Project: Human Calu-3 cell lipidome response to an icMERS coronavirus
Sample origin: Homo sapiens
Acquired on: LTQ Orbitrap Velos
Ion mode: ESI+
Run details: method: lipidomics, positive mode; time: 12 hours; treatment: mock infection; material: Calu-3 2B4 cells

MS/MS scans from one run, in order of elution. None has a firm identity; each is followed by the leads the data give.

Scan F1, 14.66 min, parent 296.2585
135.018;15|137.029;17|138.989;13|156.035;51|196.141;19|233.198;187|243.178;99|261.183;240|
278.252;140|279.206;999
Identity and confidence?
Ion formula C18H34NO2+; adduct and structure open. This scan alone may not settle the call. Much of the strong signal is not assigned to this ion.

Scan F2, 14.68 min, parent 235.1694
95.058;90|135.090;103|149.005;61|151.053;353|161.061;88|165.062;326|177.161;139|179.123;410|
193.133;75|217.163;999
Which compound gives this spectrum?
Best ion formula, uncertain: C15H23O2+. Much of the strong signal is not assigned to this ion.

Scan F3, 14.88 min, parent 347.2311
206.115;246 "C10H17NNaO2+ (loss of C8H15NO)"|220.131;600 "C11H19NNaO2+ (loss of C7H13NO)"|221.127;211 "C10H18N2NaO2+ (loss of C8H14O)"|234.147;748 "C12H21NNaO2+ (loss of C6H11NO)"|235.142;125 "C11H20N2NaO2+ (loss of C7H12O)"|248.162;355 "C13H23NNaO2+ (loss of C5H9NO)"|262.178;131 "C14H25NNaO2+ (loss of C4H7NO)"|273.158;79 "C14H22N2NaO2+ (loss of C4H10O)"|
300.230;179|347.230;999 "precursor"
Annotation?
Best ion formula, uncertain: C18H32N2NaO3+. Confidence 0.56.

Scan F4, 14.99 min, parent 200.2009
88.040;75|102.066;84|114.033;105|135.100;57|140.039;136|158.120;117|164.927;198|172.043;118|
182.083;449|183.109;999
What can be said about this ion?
Best ion formula, uncertain: C12H26NO+. Much of the strong signal is not assigned to this ion.

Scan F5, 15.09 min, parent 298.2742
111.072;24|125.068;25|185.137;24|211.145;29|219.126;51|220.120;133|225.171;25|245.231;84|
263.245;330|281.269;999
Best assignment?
Best ion formula, uncertain: C18H36NO2+.

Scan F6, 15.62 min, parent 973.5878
305.683;23|319.110;113 "C17H20O4P+"|375.173;999 "C21H28O4P+"|431.234;441|487.298;78 "C29H44O4P+"|535.247;26|590.435;27|668.272;25|
703.199;24|895.547;23
Best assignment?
Best ion formula, uncertain: C58H87O8P2+. Confidence 0.83.
Chance of each structure for C29H43O4P [2M+H]+: CC(C)(C)c1cc2c(c(C(C)(C)C)c1)OP(=O)(O)Oc1c(cc(C(C)(C)C)cc1C(C)(C)C)C2 30% | not listed 70%

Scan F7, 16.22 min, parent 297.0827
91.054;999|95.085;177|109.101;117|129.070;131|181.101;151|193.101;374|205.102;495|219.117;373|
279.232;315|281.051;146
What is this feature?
By mass alone: 129.070 C10H9+, 95.085 C7H11+, 91.054 C7H7+. Possible markers: 91.054 (benzyl or tropylium). Formula: undetermined. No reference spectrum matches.

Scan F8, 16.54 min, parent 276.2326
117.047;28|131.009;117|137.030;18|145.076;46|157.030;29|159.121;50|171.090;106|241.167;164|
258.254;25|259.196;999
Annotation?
Ion formula C18H30NO+; adduct and structure open. This scan alone may not settle the call. Much of the strong signal is not assigned to this ion.

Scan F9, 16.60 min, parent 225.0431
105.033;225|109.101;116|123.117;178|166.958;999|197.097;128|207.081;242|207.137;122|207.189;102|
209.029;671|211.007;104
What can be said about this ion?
Formula: undetermined. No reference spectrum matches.

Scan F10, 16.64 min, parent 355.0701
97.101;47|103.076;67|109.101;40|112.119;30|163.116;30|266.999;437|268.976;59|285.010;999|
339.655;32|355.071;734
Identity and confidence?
Likely siloxane background ion. Confidence 0.95.

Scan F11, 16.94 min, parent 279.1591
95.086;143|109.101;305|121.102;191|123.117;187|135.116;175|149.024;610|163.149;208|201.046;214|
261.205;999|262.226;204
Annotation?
C16H23O4+; most likely C16H22O4 as [M+H]+. No structure assigned.

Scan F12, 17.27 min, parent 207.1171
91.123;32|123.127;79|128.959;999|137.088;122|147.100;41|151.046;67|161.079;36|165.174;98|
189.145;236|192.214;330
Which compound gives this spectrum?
Ion formula C16H15+; adduct and structure open. This scan alone may not settle the call. Much of the strong signal is not assigned to this ion.

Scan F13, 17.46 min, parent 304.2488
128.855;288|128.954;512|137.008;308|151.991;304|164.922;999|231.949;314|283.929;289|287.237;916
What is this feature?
Best ion formula, uncertain: C16H34NO4+. This scan alone may not settle the call.

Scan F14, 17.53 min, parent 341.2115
107.049;291 "C7H7O+"|128.954;305|135.081;902 "C9H11O+"|149.060;112 "C9H9O2+ (loss of C13H20O)"|149.096;130 "C10H13O+ (loss of C12H16O2)"|151.075;334 "C9H11O2+ (loss of C13H18O)"|163.076;123 "C10H11O2+ (loss of C12H18O)"|163.112;999 "C11H15O+ (loss of C11H14O2)"|
201.128;88 "C14H17O+ (loss of C8H12O2)"|219.139;397 "C14H19O2+ (loss of C8H10O)"
Best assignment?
C22H29O3+; most likely C22H28O3 as [M+H]+. No structure assigned. Confidence 0.86.

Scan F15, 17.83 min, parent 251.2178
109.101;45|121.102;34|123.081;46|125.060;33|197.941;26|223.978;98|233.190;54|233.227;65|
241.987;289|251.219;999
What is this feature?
Formula: undetermined. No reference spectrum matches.

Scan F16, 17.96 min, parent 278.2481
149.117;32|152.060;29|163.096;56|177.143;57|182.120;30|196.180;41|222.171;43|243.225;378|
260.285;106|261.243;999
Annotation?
Best ion formula, uncertain: C18H32NO+. This scan alone may not settle the call.

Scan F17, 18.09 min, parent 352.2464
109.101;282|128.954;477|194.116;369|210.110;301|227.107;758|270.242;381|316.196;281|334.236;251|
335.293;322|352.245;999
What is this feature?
Best ion formula, uncertain: C18H35NNaO4+. This scan alone may not settle the call.

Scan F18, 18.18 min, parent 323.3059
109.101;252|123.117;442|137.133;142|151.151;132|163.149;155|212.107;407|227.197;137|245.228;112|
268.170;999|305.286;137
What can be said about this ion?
Best ion formula, uncertain: C20H39N2O+. This scan alone may not settle the call.

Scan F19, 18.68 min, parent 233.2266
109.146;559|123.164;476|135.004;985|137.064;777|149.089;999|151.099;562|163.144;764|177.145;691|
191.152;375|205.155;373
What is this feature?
Ion formula C17H29+; adduct and structure open. This scan alone may not settle the call. Much of the strong signal is not assigned to this ion.

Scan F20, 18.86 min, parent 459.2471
146.982;136 "C2H5NaO4P+"|313.274;108 "C19H37O3+ (loss of C2H4NaO4P)"|403.203;19|415.222;17 "C19H37NaO6P+ (loss of C2H4O)"|459.249;999 "precursor"
What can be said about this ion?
[M+Na]+ of C21H41O7P; a weak lead is C=COP(=O)(O)OCC(O)COC(=O)CCCCCCCCCCCCCCC or something close to it. Confidence 0.51.
Chance of each structure for C21H41O7P [M+Na]+: C=COP(=O)(O)OCC(O)COC(=O)CCCCCCCCCCCCCCC 25% | CCCCCCCCCCCCCCCC(=O)OCC(O)COP1(=O)OCCO1 (in silico) 10% | not listed 65%

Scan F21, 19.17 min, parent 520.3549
104.107;44|105.110;20|184.074;21|307.110;48 "C16H20O4P+"|363.172;967 "C20H28O4P+ (loss of C10H23N)"|419.235;999 "C24H36O4P+ (loss of C6H15N)"|460.251;29|461.256;108|
475.298;366 "C28H44O4P+ (loss of C2H7N)"
Identity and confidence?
Tentatively bis(2,4-ditert-butylphenyl) ethyl phosphate, CCOP(=O)(Oc1ccc(C(C)(C)C)cc1C(C)(C)C)Oc1ccc(C(C)(C)C)cc1C(C)(C)C (C30H47O4P, [M+NH4]+). Confidence 0.63.
Chance of each structure for C30H47O4P [M+NH4]+: bis(2,4-ditert-butylphenyl) ethyl phosphate, CCOP(=O)(Oc1ccc(C(C)(C)C)cc1C(C)(C)C)Oc1ccc(C(C)(C)C)cc1C(C)(C)C 63% | not listed 37%

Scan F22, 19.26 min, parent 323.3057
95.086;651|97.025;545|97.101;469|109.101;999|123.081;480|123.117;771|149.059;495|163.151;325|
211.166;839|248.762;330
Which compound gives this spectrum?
Best ion formula, uncertain: C20H39N2O+.

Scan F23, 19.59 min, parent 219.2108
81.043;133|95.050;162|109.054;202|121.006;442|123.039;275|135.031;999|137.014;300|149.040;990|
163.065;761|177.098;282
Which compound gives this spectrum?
Ion formula C16H27+; adduct and structure open. This scan alone may not settle the call. Much of the strong signal is not assigned to this ion.

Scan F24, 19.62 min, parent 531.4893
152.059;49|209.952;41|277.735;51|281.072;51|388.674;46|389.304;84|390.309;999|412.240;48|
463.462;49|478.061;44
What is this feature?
Best ion formula, uncertain: C34H63N2O2+. This scan alone may not settle the call. Much of the strong signal is not assigned to this ion.

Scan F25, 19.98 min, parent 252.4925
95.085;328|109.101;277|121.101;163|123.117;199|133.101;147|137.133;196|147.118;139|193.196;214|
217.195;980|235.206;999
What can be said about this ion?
Formula: undetermined. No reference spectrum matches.

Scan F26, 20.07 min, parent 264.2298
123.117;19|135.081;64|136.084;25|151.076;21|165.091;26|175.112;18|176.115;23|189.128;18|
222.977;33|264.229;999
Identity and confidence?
Best ion formula, uncertain: C15H31NNaO+. This ion alone may not settle the call.

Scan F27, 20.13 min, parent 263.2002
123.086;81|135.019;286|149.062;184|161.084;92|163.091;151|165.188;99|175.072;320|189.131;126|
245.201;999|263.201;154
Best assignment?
Ion formula C17H27O2+; adduct and structure open. This scan alone may not settle the call. Much of the strong signal is not assigned to this ion.

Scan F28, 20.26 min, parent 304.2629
149.140;54|163.174;110|177.156;69|189.120;63|191.072;48|203.188;54|208.178;45|269.235;288|
286.291;100|287.261;999 "C20H33N+•"
What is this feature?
Best ion formula, uncertain: C20H34NO+. Confidence 0.55.

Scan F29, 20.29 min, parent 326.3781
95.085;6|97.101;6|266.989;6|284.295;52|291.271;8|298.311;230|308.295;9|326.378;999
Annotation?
Best ion formula, uncertain: C22H48N+. This scan alone may not settle the call.

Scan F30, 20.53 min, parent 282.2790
95.085;30 "C7H11+ (loss of C11H25NO)"|97.101;48 "C7H13+ (loss of C11H23NO)"|111.117;33 "C8H15+ (loss of C10H21NO)"|114.091;34 "C6H12NO+ (loss of C12H24)"|128.107;31 "C7H14NO+ (loss of C11H22)"|135.117;39 "C10H15+ (loss of C8H21NO)"|149.133;36 "C11H17+ (loss of C7H19NO)"|247.243;169 "C18H31+ (loss of H2O + NH3)"|
265.253;169 "C18H33O+ (loss of NH3)"|282.280;999 "precursor"
Annotation?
A weak lead: FA 18:1 amide, C18H35NO, [M+H]+. Confidence 0.61.

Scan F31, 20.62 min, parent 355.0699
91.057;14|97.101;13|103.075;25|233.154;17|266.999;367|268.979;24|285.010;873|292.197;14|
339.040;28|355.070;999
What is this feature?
Likely siloxane background ion. Confidence 0.95.

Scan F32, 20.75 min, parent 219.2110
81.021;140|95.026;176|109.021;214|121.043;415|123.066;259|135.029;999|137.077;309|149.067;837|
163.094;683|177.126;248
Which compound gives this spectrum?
Ion formula C16H27+; adduct and structure open. This scan alone may not settle the call. Much of the strong signal is not assigned to this ion.

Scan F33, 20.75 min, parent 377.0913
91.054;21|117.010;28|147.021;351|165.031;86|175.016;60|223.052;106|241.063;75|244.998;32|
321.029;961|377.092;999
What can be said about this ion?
Likely metal adduct ion. Confidence 0.66.

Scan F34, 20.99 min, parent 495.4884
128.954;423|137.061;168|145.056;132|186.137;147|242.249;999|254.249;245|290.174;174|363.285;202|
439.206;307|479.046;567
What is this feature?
Best ion formula, uncertain: C31H63N2O2+.
